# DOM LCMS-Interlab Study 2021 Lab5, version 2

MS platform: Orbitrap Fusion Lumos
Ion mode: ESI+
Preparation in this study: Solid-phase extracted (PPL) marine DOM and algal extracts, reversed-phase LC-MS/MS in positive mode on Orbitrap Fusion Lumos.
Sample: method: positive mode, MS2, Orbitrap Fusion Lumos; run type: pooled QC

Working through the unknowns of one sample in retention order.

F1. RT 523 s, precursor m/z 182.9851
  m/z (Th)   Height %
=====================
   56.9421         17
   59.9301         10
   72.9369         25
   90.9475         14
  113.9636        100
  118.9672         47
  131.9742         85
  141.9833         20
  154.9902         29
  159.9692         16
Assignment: Likely inorganic or metal-containing ion.

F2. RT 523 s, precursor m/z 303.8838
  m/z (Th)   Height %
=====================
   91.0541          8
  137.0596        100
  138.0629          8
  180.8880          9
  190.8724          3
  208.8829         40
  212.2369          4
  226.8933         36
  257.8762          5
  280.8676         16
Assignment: Likely inorganic or metal-containing ion. This scan alone may not settle the call.

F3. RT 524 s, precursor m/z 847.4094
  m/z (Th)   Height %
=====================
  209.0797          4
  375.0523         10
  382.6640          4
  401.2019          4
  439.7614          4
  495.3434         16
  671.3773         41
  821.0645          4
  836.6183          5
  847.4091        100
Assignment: [M+Na]+ of C42H64O16; a weak lead is Oleanane -2H, +2O, 1COOH, O-HexA-HexA, CC1(C(=O)O)CCC2(C)CCC3(C)C(=CCC4C5(C)CCC(OC6OC(C(=O)O)C(O)C(O)C6OC6OC(C(=O)O)C(O)C(O)C6O)C(C)(CO)C5CCC43C)C2C1 or something close to it.
Peak formulas, by exact mass: 847.4091 = precursor | 495.3434 = C30H48NaO4+ | 401.2019 = C16H33O11+ | 375.0523 = C12H16NaO12+ | 209.0797 = C11H13O4+

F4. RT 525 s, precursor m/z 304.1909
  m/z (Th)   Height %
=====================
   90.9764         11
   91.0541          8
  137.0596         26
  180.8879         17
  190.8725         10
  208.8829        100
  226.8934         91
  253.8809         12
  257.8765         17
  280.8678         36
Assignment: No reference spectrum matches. No formula scored well.

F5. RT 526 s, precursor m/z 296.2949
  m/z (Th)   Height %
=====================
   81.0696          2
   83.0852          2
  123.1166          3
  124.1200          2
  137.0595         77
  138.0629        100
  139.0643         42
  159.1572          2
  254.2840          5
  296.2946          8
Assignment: Composition C19H38NO+; not identified further. This scan alone may not settle the call. Much of the strong signal is not assigned to this ion.

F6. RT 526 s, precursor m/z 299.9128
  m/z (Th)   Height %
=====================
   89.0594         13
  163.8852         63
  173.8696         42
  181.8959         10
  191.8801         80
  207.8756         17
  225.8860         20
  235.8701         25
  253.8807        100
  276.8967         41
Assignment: Likely inorganic or metal-containing ion.

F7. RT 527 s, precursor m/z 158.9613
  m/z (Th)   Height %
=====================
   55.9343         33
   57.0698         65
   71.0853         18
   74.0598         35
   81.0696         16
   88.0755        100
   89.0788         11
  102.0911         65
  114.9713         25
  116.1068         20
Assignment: Likely inorganic or metal-containing ion. This scan alone may not settle the call.

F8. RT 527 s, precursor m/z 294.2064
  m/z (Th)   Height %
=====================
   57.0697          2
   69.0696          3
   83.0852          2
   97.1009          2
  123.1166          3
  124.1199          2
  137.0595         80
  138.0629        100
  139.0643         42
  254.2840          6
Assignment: Composition C17H28NO3+; not identified further. Much of the strong signal is not assigned to this ion.

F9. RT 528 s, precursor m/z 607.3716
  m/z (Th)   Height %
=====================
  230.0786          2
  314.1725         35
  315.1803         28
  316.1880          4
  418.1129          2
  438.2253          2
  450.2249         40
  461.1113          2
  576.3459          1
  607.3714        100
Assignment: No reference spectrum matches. Candidate ion formulas, none certain: C34H52N2NaO6+ 0.12.

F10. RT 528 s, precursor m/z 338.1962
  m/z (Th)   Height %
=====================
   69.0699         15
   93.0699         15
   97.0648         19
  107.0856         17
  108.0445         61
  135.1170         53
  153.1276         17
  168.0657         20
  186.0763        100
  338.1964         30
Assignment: Likely formula C18H27NO5 ([M+H]+, ion C18H28NO5+).
Peak formulas, by exact mass: 338.1964 = precursor | 186.0763 = C8H12NO4+ (C10H16O lost) | 168.0657 = C8H10NO3+ (C10H18O2 lost) | 153.1276 = C10H17O+ (C8H11NO4 lost) | 135.1170 = C10H15+ | 108.0445 = C6H6NO+ | 107.0856 = C8H11+ | 97.0648 = C6H9O+ | 93.0699 = C7H9+ | 69.0699 = C5H9+

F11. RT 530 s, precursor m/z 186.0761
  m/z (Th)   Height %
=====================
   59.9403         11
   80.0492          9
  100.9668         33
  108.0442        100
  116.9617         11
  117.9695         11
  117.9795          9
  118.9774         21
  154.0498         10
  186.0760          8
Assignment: Likely formula C8H11NO4 ([M+H]+, ion C8H12NO4+).
Peak formulas, by exact mass: 186.0760 = precursor | 154.0498 = C7H8NO3+ (CH4O lost) | 108.0442 = C6H6NO+ (C2H6O3 lost) | 80.0492 = C5H6N+ (C3H6O4 lost)

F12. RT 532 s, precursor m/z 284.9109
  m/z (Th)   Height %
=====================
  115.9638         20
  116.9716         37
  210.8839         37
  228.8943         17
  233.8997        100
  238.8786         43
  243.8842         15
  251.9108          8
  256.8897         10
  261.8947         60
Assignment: Likely inorganic or metal-containing ion.

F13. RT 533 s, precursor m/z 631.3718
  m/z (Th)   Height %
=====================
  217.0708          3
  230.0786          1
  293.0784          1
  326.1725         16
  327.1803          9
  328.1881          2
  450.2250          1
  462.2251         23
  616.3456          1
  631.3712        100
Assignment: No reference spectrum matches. Candidate ion formulas, none certain: C36H52N2NaO6+ 0.15.

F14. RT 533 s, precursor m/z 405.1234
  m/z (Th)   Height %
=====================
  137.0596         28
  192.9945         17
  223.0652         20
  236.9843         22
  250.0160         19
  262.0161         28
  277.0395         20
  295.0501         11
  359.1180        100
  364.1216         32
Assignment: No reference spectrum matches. No formula scored well. Losses from the precursor: CH2O2 to 359.1180.

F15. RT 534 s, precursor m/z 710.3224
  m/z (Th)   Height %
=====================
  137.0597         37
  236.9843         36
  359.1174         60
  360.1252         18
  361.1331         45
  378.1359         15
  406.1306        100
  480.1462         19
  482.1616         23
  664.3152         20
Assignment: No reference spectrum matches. No formula scored well. Losses from the precursor: CH2O2 to 664.3152.
